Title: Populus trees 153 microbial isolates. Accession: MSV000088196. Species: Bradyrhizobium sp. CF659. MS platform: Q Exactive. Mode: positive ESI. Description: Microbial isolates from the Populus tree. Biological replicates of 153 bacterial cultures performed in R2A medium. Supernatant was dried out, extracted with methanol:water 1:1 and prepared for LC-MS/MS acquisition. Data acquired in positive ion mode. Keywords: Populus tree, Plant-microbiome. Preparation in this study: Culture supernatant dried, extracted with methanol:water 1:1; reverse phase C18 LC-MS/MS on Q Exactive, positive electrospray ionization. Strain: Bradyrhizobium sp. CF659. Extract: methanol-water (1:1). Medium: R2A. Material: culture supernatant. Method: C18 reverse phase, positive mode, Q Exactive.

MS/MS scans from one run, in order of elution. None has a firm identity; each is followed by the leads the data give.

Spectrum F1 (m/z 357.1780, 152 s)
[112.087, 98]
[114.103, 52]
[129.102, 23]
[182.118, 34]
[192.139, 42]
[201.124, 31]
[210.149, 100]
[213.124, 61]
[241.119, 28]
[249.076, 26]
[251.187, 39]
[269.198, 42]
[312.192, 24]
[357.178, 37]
Small ions: 114.103 C5H12N3+, 112.087 C5H10N3+. No formula scored well. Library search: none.

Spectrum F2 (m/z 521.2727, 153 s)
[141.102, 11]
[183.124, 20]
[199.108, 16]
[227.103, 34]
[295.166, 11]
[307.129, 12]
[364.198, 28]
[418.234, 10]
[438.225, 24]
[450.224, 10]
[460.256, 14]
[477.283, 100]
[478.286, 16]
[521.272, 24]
Best ion formula, uncertain: C24H37N6O7+.
Peak formulas, by exact mass: 521.272 C24H37N6O7+ (precursor); 477.283 C23H37N6O5+ loss of CO2; 460.256 C23H34N5O5+ loss of CH3NO2; 450.224 C22H32N3O7+ loss of C2H5N3; 438.225 C21H32N3O7+ loss of C3H5N3; 418.234 C22H32N3O5+; 364.198 C17H26N5O4+; 307.129 C15H19N2O5+; 227.103 C10H15N2O4+; 199.108 C9H15N2O3+; 183.124 C8H15N4O+; 141.102 C7H13N2O+

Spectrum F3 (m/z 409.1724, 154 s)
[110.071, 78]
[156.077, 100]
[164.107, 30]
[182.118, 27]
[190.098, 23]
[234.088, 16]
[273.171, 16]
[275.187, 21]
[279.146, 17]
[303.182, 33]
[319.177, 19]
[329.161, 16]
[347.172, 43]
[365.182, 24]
Mass differences fit CO2 to 365.182. Small ions: 164.107 C10H14NO+, 156.077 C6H10N3O2+, 110.071 C5H8N3+. Often a marker: 110.071 (histidine immonium); isomers are possible. Candidate ion formulas, none certain: C18H25N4O7+ (100% of fragment height). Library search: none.

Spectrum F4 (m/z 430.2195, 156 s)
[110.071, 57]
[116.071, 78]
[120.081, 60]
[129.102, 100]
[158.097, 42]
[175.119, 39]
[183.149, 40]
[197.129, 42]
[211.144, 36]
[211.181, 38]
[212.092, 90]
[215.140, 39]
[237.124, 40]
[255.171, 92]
Small ions: 158.097 C11H12N+, 116.071 C5H10NO2+, 110.071 C5H8N3+. Often a marker: 110.071 (histidine immonium); isomers are possible. Candidate ion formulas, none certain: C19H32N3O8+ (96% of fragment height). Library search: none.

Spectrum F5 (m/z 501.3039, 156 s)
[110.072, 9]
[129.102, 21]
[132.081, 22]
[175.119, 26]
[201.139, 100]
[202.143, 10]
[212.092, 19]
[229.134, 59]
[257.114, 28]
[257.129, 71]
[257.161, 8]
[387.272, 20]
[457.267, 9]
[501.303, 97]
C22H41N6O7+; most likely C22H40N6O7 as [M+H]+. No structure assigned. A better scan would help confirm this.
Peak formulas, by exact mass: 501.303 C22H41N6O7+ (precursor); 457.267 C21H37N4O7+ loss of CH4N2; 387.272 C17H35N6O4+; 257.161 C11H21N4O3+; 257.129 C15H17N2O2+; 229.134 C14H17N2O+; 212.092 C10H14NO4+; 201.139 C13H17N2+; 175.119 C6H15N4O2+; 132.081 C9H10N+; 110.072 C5H8N3+

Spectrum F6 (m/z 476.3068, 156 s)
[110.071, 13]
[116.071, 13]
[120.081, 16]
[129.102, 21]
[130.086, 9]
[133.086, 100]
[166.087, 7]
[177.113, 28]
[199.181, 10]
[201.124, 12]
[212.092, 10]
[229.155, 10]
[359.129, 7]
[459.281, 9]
Likely decaethylene glycol, OCCOCCOCCOCCOCCOCCOCCOCCOCCOCCO or a close isomer (C20H42O11, [M+NH4]+).
Peak formulas, by exact mass: 459.281 C20H43O11+ loss of NH3; 212.092 C10H14NO4+; 177.113 C8H17O4+; 166.087 C9H12NO2+; 133.086 C6H13O3+
Structure candidates for C20H42O11 [M+NH4]+, most likely first: decaethylene glycol, OCCOCCOCCOCCOCCOCCOCCOCCOCCOCCO 0.36; not listed 0.64

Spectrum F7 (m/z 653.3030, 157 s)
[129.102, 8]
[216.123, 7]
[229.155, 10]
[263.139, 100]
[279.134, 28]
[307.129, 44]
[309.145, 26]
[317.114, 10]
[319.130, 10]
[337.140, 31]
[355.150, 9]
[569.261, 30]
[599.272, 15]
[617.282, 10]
Mass differences fit 3 H2O to 599.272. No formula scored well. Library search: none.

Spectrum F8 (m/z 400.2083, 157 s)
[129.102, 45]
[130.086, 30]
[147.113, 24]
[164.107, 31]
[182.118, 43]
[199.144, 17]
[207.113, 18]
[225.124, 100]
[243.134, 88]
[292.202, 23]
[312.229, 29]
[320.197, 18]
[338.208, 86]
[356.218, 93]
C18H30N3O7+; most likely C18H29N3O7 as [M+H]+. No structure assigned. A better scan would help confirm this.
Peak formulas, by exact mass: 356.218 C17H30N3O5+ loss of CO2; 338.208 C17H28N3O4+ loss of CH2O3; 320.197 C17H26N3O3+ loss of CH4O4; 312.229 C16H30N3O3+ loss of C2O4; 292.202 C16H26N3O2+; 243.134 C11H19N2O4+; 225.124 C11H17N2O3+; 207.113 C11H15N2O2+; 199.144 C10H19N2O2+; 182.118 C10H16NO2+; 164.107 C10H14NO+; 147.113 C6H15N2O2+; 130.086 C6H12NO2+

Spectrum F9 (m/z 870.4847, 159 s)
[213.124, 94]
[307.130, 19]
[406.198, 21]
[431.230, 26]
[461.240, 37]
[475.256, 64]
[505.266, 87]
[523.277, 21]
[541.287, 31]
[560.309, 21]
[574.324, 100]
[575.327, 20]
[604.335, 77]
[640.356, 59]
No formula scored well. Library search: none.

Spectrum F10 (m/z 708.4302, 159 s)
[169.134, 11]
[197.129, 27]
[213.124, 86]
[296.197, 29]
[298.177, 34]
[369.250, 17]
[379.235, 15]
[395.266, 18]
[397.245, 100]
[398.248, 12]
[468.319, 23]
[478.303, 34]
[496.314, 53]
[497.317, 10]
Likely CC(C)C(NC(=O)C(NC(=O)C1CCCN1C(=O)C(N)C(C)O)C(C)C)C(=O)NC(C(=O)N1CCCC1C(=O)N1CCCC1C(=O)O)C(C)C or a close isomer (C34H57N7O9, [M+H]+).
Peak formulas, by exact mass: 496.314 C24H42N5O6+; 296.197 C15H26N3O3+; 213.124 C10H17N2O3+; 197.129 C10H17N2O2+; 169.134 C9H17N2O+
Structure candidates for C34H57N7O9 [M+H]+, most likely first: CC(C)C(NC(=O)C(NC(=O)C1CCCN1C(=O)C(N)C(C)O)C(C)C)C(=O)NC(C(=O)N1CCCC1C(=O)N1CCCC1C(=O)O)C(C)C 0.80; not listed 0.20

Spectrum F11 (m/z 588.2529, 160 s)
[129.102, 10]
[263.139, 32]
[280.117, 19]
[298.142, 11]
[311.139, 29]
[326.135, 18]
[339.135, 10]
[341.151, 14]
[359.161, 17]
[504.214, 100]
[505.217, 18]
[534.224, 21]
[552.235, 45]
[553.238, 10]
Best ion formula, uncertain: C29H38N3O10+.
Peak formulas, by exact mass: 552.235 C29H34N3O8+ loss of 2 H2O; 534.224 C29H32N3O7+ loss of 3 H2O; 504.214 C28H30N3O6+ loss of CH8O4; 359.161 C19H23N2O5+; 341.151 C19H21N2O4+; 339.135 C19H19N2O4+; 326.135 C14H20N3O6+; 311.139 C18H19N2O3+; 298.142 C15H22O6+•; 280.117 C14H18NO5+; 263.139 C14H19N2O3+

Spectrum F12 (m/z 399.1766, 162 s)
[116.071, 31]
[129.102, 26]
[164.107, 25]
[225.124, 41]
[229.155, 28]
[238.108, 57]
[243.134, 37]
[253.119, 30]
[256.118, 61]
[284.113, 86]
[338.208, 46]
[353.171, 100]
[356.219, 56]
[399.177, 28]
C18H27N2O8+; most likely C18H26N2O8 as [M+H]+. No structure assigned. Class: Carboxylic acids and derivatives.
Peak formulas, by exact mass: 399.177 C18H27N2O8+ (precursor); 353.171 C17H25N2O6+ loss of CH2O2; 284.113 C13H18NO6+; 256.118 C12H18NO5+; 253.119 C12H17N2O4+; 243.134 C11H19N2O4+; 238.108 C12H16NO4+; 229.155 C11H21N2O3+; 225.124 C11H17N2O3+; 164.107 C10H14NO+; 116.071 C5H10NO2+

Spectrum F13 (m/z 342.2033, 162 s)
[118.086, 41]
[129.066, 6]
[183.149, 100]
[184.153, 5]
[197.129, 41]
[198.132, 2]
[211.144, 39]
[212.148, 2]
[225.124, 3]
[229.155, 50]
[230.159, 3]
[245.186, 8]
Best ion formula, uncertain: C16H28N3O5+. This ion alone may not settle the call.
Peak formulas, by exact mass: 245.186 C12H25N2O3+ loss of C4H3NO2; 229.155 C11H21N2O3+; 211.144 C11H19N2O2+; 197.129 C10H17N2O2+; 183.149 C10H19N2O+; 129.066 C5H9N2O2+; 118.086 C5H12NO2+

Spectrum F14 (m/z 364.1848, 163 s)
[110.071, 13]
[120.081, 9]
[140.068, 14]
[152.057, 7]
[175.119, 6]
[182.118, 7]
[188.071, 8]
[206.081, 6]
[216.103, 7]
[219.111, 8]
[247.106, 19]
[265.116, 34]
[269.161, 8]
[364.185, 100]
C16H27N3NaO5+; most likely C16H27N3O5 as [M+Na]+. No structure assigned.
Peak formulas, by exact mass: 364.185 C16H27N3NaO5+ (precursor); 265.116 C11H18N2NaO4+ loss of C5H9NO; 247.106 C11H16N2NaO3+; 219.111 C10H16N2NaO2+; 216.103 C13H14NO2+; 206.081 C11H12NO3+; 188.071 C11H10NO2+; 182.118 C10H16NO2+; 140.068 C5H11NNaO2+; 110.071 C5H8N3+

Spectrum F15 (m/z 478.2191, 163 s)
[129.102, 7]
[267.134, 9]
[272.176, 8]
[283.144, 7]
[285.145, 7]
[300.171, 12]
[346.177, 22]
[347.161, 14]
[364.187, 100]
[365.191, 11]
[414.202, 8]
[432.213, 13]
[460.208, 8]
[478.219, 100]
C23H32N3O8+; most likely C23H31N3O8 as [M+H]+. No structure assigned.
Peak formulas, by exact mass: 478.219 C23H32N3O8+ (precursor); 460.208 C23H30N3O7+ loss of H2O; 432.213 C22H30N3O6+ loss of CH2O2; 414.202 C22H28N3O5+ loss of CH2O2 + H2O; 364.187 C18H26N3O5+; 347.161 C18H23N2O5+; 346.177 C18H24N3O4+; 300.171 C17H22N3O2+; 285.145 C13H21N2O5+; 283.144 C17H19N2O2+; 272.176 C16H22N3O+; 267.134 C13H19N2O4+

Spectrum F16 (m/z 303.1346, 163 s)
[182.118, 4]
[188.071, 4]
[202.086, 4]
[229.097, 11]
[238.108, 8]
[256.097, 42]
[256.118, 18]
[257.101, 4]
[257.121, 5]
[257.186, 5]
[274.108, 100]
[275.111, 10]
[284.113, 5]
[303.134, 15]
Candidate ion formulas, none certain: C16H19N2O4+ (68% of fragment height). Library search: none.

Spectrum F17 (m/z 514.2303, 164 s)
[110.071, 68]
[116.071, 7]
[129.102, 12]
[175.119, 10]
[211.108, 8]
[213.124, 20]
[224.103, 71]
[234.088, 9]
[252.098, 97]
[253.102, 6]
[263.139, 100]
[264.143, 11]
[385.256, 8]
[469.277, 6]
Best ion formula, uncertain: C25H32N5O7+.
Peak formulas, by exact mass: 263.139 C14H19N2O3+; 252.098 C11H14N3O4+; 234.088 C11H12N3O3+; 224.103 C10H14N3O3+; 213.124 C10H17N2O3+; 211.108 C10H15N2O3+; 175.119 C6H15N4O2+; 116.071 C5H10NO2+; 110.071 C5H8N3+

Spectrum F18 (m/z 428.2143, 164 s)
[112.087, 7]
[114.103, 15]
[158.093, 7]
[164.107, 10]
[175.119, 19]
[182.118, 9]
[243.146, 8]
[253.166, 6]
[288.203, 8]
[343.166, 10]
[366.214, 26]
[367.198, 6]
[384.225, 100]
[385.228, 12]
Mass differences fit CO2 to 384.225. Small ions: 164.107 C10H14NO+, 158.093 C6H12N3O2+, 114.103 C5H12N3+, 112.087 C5H10N3+. Candidate ion formulas, none certain: C18H30N5O7+ (95% of fragment height). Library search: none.

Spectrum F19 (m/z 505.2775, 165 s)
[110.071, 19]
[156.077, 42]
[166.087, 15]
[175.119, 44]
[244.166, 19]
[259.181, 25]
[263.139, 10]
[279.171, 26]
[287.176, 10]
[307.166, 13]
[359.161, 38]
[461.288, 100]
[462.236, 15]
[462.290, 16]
Best ion formula, uncertain: C24H37N6O6+. A better scan would help confirm this.
Peak formulas, by exact mass: 462.236 C22H32N5O6+ loss of C2H5N; 461.288 C23H37N6O4+ loss of CO2; 359.161 C19H23N2O5+; 307.166 C16H23N2O4+; 287.176 C17H23N2O2+; 279.171 C15H23N2O3+; 263.139 C14H19N2O3+; 259.181 C16H23N2O+; 244.166 C11H22N3O3+; 175.119 C6H15N4O2+; 166.087 C9H12NO2+; 156.077 C6H10N3O2+; 110.071 C5H8N3+

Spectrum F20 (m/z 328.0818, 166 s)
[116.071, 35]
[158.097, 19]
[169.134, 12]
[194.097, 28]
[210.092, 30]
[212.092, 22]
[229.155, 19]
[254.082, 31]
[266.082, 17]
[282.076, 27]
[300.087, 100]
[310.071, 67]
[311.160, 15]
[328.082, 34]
C17H14NO6+; most likely C17H13NO6 as [M+H]+. No structure assigned.
Peak formulas, by exact mass: 328.082 C17H14NO6+ (precursor); 310.071 C17H12NO5+ loss of H2O; 300.087 C16H14NO5+ loss of CO; 282.076 C16H12NO4+ loss of CH2O2; 266.082 C16H12NO3+ loss of CH2O3; 254.082 C15H12NO3+ loss of C2H2O3; 210.092 C14H12NO+; 194.097 C14H12N+

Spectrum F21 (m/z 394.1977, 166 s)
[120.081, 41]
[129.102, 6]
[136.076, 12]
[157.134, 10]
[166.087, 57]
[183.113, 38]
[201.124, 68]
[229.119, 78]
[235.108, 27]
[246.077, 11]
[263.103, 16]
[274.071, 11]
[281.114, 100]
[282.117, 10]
Tentatively Leu-Asp-Phe, CC(C)CC(N)C(=O)NC(CC(=O)O)C(=O)NC(Cc1ccccc1)C(=O)O or a related isomer (C19H27N3O6, [M+H]+).
Peak formulas, by exact mass: 281.114 C13H17N2O5+; 263.103 C13H15N2O4+; 246.077 C13H12NO4+; 235.108 C12H15N2O3+; 229.119 C10H17N2O4+; 201.124 C9H17N2O3+; 183.113 C9H15N2O2+; 166.087 C9H12NO2+; 157.134 C8H17N2O+; 136.076 C8H10NO+

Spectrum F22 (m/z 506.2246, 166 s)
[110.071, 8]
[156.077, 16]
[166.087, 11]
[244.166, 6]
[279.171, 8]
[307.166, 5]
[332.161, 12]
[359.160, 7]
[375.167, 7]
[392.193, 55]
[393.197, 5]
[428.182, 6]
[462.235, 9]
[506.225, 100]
C23H32N5O8+; most likely C23H31N5O8 as [M+H]+. No structure assigned. A better scan would help confirm this.
Peak formulas, by exact mass: 506.225 C23H32N5O8+ (precursor); 462.235 C22H32N5O6+ loss of CO2; 428.182 C22H26N3O6+ loss of CH6N2O2; 392.193 C18H26N5O5+; 375.167 C18H23N4O5+; 359.160 C19H23N2O5+; 332.161 C17H22N3O4+; 307.166 C16H23N2O4+; 279.171 C15H23N2O3+; 244.166 C11H22N3O3+; 166.087 C9H12NO2+; 156.077 C6H10N3O2+; 110.071 C5H8N3+
Structure candidates for C23H31N5O8 [M+H]+, most likely first: CC(=O)NC(CO)C(=O)NC(CC(N)=O)C(=O)N1CCCC1C(=O)NC(Cc1ccccc1)C(=O)O (in silico) 0.13; not listed 0.87

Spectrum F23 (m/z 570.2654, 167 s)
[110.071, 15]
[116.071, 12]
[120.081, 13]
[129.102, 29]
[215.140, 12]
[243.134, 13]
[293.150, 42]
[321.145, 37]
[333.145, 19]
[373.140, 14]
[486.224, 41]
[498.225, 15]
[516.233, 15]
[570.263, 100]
Mass differences fit 3 H2O to 516.233. Small ions: 116.071 C5H10NO2+, 110.071 C5H8N3+. Often a marker: 110.071 (histidine immonium); isomers are possible. Candidate ion formulas, none certain: C26H40N3O11+ (95% of fragment height). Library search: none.

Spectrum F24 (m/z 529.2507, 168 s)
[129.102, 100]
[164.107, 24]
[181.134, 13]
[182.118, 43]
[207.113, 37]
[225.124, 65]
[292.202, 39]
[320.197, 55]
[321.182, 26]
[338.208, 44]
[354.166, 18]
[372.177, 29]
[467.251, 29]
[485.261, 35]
Mass differences fit CO2 to 485.261. Small ions: 164.107 C10H14NO+. Candidate ion formulas, none certain: C23H37N4O10+ (100% of fragment height). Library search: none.

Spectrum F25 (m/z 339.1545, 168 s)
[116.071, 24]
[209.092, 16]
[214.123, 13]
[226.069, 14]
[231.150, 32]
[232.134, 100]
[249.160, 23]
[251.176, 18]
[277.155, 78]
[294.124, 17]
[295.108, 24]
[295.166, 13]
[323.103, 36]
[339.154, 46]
Best ion formula, uncertain: C16H23N2O6+. A better scan would help confirm this.
Peak formulas, by exact mass: 339.154 C16H23N2O6+ (precursor); 295.166 C15H23N2O4+ loss of CO2; 277.155 C15H21N2O3+ loss of CH2O3; 251.176 C14H23N2O2+ loss of C2O4; 249.160 C14H21N2O2+ loss of C2H2O4; 232.134 C14H18NO2+; 231.150 C14H19N2O+; 214.123 C14H16NO+; 209.092 C10H13N2O3+; 116.071 C5H10NO2+

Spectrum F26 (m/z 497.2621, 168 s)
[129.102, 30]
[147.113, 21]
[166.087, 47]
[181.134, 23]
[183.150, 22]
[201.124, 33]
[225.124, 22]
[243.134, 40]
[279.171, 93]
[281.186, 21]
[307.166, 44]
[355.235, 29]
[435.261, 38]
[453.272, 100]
Mass differences fit CO2 to 453.272. Small ions: 147.113 C6H15N2O2+. No formula scored well. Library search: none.

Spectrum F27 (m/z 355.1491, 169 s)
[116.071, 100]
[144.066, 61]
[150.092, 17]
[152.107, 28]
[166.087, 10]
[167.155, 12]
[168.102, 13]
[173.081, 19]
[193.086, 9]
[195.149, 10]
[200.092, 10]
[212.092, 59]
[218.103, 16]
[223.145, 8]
Best ion formula, uncertain: C16H23N2O7+. A better scan would help confirm this.
Peak formulas, by exact mass: 223.145 C12H19N2O2+; 218.103 C9H16NO5+; 212.092 C10H14NO4+; 200.092 C9H14NO4+; 195.149 C11H19N2O+; 193.086 C11H13O3+; 173.081 C8H13O4+; 168.102 C9H14NO2+; 167.155 C10H19N2+; 166.087 C9H12NO2+; 152.107 C9H14NO+; 150.092 C9H12NO+; 144.066 C6H10NO3+; 116.071 C5H10NO2+

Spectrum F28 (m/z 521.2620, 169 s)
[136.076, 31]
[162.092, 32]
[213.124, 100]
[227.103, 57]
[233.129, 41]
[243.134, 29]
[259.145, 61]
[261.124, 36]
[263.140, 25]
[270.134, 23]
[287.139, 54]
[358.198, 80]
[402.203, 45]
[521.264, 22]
C25H37N4O8+; most likely C25H36N4O8 as [M+H]+. No structure assigned. A better scan would help confirm this.
Peak formulas, by exact mass: 521.264 C25H37N4O8+ (precursor); 402.203 C21H28N3O5+; 358.198 C16H28N3O6+; 287.139 C16H19N2O3+; 270.134 C13H20NO5+; 263.140 C14H19N2O3+; 261.124 C14H17N2O3+; 259.145 C15H19N2O2+; 243.134 C11H19N2O4+; 233.129 C13H17N2O2+; 227.103 C10H15N2O4+; 213.124 C10H17N2O3+; 162.092 C10H12NO+; 136.076 C8H10NO+

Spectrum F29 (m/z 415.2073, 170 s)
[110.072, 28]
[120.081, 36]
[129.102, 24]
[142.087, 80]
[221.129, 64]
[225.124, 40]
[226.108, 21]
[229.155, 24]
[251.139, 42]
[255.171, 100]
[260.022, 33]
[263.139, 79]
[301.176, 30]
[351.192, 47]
C19H31N2O8+; most likely C19H30N2O8 as [M+H]+. No structure assigned. A better scan would help confirm this.
Peak formulas, by exact mass: 351.192 C18H27N2O5+ loss of CH2O2 + H2O; 301.176 C14H25N2O5+; 263.139 C14H19N2O3+; 255.171 C13H23N2O3+; 251.139 C13H19N2O3+; 229.155 C11H21N2O3+; 226.108 C11H16NO4+; 225.124 C11H17N2O3+; 221.129 C12H17N2O2+; 142.087 C7H12NO2+
